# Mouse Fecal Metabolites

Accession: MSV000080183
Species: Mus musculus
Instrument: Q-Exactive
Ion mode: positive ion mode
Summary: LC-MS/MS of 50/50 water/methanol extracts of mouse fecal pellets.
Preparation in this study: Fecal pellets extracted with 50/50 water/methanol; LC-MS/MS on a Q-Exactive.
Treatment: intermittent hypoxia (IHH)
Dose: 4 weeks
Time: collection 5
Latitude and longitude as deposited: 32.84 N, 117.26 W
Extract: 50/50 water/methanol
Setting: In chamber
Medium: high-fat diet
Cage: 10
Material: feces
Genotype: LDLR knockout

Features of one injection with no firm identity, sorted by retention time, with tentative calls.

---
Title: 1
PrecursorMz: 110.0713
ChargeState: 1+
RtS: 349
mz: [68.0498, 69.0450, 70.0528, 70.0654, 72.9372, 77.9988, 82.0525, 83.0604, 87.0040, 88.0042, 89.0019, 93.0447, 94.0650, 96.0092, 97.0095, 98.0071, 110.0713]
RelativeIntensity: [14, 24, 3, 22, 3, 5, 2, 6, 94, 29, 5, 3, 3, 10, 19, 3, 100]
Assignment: Ion formula C5H8N3+; adduct and structure open. This scan alone may not settle the call.

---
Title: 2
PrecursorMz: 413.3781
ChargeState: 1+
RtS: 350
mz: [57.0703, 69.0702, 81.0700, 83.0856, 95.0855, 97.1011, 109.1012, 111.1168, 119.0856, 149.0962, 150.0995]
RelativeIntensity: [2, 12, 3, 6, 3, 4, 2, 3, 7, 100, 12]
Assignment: C29H49O+; most likely C29H48O as [M+H]+. No structure assigned.
Candidates for C29H48O [M+H]+, with the chance of each: CC(C)=CCCC(C)CCCC(C)CCCC1(C)CCc2c(C)cc(C)c(C)c2O1 (in silico) (10%) | other (90%)
Assigned peaks: m/z 149.0962 C10H13O+ | m/z 119.0856 C9H11+ | m/z 97.1011 C7H13+ | m/z 83.0856 C6H11+ | m/z 69.0702 C5H9+

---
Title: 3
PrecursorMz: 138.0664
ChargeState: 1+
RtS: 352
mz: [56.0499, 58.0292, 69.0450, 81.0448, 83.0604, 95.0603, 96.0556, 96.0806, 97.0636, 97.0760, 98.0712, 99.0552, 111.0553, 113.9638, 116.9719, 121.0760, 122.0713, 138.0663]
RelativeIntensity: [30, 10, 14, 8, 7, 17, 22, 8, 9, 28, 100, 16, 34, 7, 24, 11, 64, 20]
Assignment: Ion formula probably C6H8N3O+.
Assigned peaks: m/z 138.0663 precursor | m/z 111.0553 C5H7N2O+ (loss of HCN) | m/z 99.0552 C4H7N2O+ (loss of C2HN) | m/z 96.0556 C4H6N3+ (loss of C2H2O) | m/z 95.0603 C5H7N2+ (loss of HNCO) | m/z 83.0604 C4H7N2+ (loss of C2HNO) | m/z 81.0448 C4H5N2+ (loss of C2H3NO) | m/z 69.0450 C3H5N2+ (loss of C3H3NO) | m/z 58.0292 C2H4NO+ (loss of C4H4N2) | m/z 56.0499 C3H6N+ (loss of C3H2N2O)

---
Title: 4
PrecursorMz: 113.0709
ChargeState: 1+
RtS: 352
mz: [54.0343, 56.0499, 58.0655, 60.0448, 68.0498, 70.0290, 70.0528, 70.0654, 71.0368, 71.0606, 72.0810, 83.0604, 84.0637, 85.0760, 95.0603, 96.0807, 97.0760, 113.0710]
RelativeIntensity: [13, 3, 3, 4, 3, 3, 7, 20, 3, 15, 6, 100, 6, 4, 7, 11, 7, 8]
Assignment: C5H9N2O+; most likely C5H8N2O as [M+H]+. No structure assigned.
Assigned peaks: m/z 113.0710 precursor | m/z 95.0603 C5H7N2+ (loss of H2O) | m/z 85.0760 C4H9N2+ (loss of CO) | m/z 83.0604 C4H7N2+ (loss of CH2O) | m/z 71.0606 C3H7N2+ (loss of C2H2O) | m/z 70.0654 C4H8N+ (loss of HNCO) | m/z 60.0448 C2H6NO+ (loss of C3H3N) | m/z 54.0343 C3H4N+ (loss of C2H5NO)

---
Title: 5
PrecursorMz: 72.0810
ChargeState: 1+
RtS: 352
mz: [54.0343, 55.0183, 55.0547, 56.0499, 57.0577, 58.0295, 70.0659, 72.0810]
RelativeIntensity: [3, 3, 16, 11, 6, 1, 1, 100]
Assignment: C4H10N+; most likely C4H9N as [M+H]+. No structure assigned.
Candidates for C4H9N [M+H]+, with the chance of each: Pyrrolidine, C1CCNC1 (43%) | 3-Buten-1-amine, C=CCCN (8%) | cyclopropyl(methanidyl)azanium, [CH2-][NH2+]C1CC1 (3%) | other (46%)
Assigned peaks: m/z 72.0810 precursor | m/z 56.0499 C3H6N+ (loss of CH4) | m/z 55.0547 C4H7+ (loss of NH3)

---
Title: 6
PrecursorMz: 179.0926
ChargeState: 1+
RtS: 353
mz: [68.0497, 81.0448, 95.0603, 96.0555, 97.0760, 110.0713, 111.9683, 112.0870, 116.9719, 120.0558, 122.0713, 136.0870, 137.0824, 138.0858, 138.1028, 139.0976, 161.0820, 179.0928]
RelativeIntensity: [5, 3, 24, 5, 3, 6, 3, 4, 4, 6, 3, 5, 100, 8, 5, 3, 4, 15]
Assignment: C8H11N4O+; most likely C8H10N4O as [M+H]+. No structure assigned.
Assigned peaks: m/z 179.0928 precursor | m/z 137.0824 C6H9N4+ (loss of C2H2O) | m/z 136.0870 C7H10N3+ (loss of HNCO) | m/z 120.0558 C6H6N3+ (loss of C2H5NO) | m/z 110.0713 C5H8N3+ (loss of C3H3NO) | m/z 96.0555 C4H6N3+ (loss of C4H5NO) | m/z 95.0603 C5H7N2+ (loss of C3H4N2O) | m/z 68.0497 C4H6N+

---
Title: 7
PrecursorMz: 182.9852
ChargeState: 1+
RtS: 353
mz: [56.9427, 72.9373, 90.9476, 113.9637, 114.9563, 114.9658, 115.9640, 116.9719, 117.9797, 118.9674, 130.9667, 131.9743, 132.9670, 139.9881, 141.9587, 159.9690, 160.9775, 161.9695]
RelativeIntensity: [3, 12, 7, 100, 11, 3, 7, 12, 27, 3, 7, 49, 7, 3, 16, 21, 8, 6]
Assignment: Likely inorganic or metal-containing ion.

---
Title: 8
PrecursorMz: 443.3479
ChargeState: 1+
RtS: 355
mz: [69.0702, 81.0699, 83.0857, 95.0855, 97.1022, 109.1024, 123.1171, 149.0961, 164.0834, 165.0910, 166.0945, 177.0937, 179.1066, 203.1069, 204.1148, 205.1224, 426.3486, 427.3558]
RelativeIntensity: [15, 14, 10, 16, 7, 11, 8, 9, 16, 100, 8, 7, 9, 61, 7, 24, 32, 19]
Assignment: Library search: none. Formula: undetermined. Fragments with one fitting formula: 123.1171 C9H15+, 97.1022 C7H13+, 95.0855 C7H11+, 83.0857 C6H11+, 81.0699 C6H9+, 69.0702 C5H9+.

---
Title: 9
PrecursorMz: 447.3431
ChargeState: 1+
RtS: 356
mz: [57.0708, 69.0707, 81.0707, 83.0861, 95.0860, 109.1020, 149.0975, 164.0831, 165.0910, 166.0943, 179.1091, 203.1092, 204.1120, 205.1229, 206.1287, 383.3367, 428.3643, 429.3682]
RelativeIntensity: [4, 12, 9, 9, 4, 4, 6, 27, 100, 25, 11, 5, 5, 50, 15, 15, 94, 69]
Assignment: Ion formula probably C28H47O4+. This scan alone may not settle the call.

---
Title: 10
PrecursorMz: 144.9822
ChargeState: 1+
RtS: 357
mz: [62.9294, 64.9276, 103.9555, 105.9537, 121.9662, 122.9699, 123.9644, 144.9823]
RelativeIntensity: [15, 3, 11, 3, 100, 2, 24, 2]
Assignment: Likely inorganic or metal-containing ion.

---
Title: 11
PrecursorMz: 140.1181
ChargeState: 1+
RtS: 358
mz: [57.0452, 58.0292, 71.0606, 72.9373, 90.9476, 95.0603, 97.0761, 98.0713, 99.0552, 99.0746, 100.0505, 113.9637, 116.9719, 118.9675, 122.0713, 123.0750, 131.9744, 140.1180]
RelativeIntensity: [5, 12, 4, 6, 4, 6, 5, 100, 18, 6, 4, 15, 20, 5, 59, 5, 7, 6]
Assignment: C7H14N3+; most likely C7H13N3 as [M+H]+. No structure assigned.

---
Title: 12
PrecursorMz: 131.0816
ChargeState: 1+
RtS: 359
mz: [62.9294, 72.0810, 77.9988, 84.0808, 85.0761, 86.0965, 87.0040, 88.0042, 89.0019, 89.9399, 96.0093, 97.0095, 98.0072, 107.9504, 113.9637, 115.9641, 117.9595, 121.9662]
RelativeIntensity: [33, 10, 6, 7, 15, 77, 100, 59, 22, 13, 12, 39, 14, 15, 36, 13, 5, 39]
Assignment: Ion formula C5H11N2O2+; adduct and structure open. This scan alone may not settle the call. Some main peaks are unassigned, so the spectrum may be mixed.

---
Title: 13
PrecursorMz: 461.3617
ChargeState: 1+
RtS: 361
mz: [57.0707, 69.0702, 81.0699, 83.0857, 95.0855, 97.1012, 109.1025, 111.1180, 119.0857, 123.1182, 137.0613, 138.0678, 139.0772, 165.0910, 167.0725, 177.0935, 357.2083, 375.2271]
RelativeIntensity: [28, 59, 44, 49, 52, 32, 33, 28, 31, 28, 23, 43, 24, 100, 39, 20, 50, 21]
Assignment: Ion formula probably C29H49O4+.
Assigned peaks: m/z 165.0910 C10H13O2+ | m/z 138.0678 C8H10O2+• | m/z 119.0857 C9H11+ | m/z 111.1180 C8H15+ | m/z 97.1012 C7H13+ | m/z 95.0855 C7H11+ | m/z 83.0857 C6H11+ | m/z 81.0699 C6H9+ | m/z 69.0702 C5H9+ | m/z 57.0707 C4H9+

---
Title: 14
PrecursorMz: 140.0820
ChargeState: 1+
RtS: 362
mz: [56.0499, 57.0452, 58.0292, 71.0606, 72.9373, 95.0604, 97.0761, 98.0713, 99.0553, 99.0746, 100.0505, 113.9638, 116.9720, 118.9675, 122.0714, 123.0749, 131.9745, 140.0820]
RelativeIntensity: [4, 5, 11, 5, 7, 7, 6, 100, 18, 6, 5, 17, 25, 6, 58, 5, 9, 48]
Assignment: C6H10N3O+; most likely C6H9N3O as [M+H]+. No structure assigned.
Assigned peaks: m/z 140.0820 precursor | m/z 122.0714 C6H8N3+ (loss of H2O) | m/z 100.0505 C3H6N3O+ (loss of C3H4) | m/z 99.0553 C4H7N2O+ (loss of C2H3N) | m/z 98.0713 C4H8N3+ (loss of C2H2O) | m/z 97.0761 C5H9N2+ (loss of HNCO) | m/z 95.0604 C5H7N2+ (loss of CH3NO) | m/z 71.0606 C3H7N2+ (loss of C3H3NO) | m/z 58.0292 C2H4NO+ (loss of C4H6N2) | m/z 57.0452 C2H5N2+ (loss of C4H5NO) | m/z 56.0499 C3H6N+ (loss of C3H4N2O)

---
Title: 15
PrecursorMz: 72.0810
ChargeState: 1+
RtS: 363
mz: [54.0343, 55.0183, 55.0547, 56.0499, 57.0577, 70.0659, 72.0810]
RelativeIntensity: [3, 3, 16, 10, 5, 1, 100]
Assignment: C4H10N+; most likely C4H9N as [M+H]+. No structure assigned.
Candidates for C4H9N [M+H]+, with the chance of each: Pyrrolidine, C1CCNC1 (26%) | 3-Buten-1-amine, C=CCCN (8%) | cyclopropyl(methanidyl)azanium, [CH2-][NH2+]C1CC1 (3%) | other (63%)
Assigned peaks: m/z 72.0810 precursor | m/z 56.0499 C3H6N+ (loss of CH4) | m/z 55.0547 C4H7+ (loss of NH3)
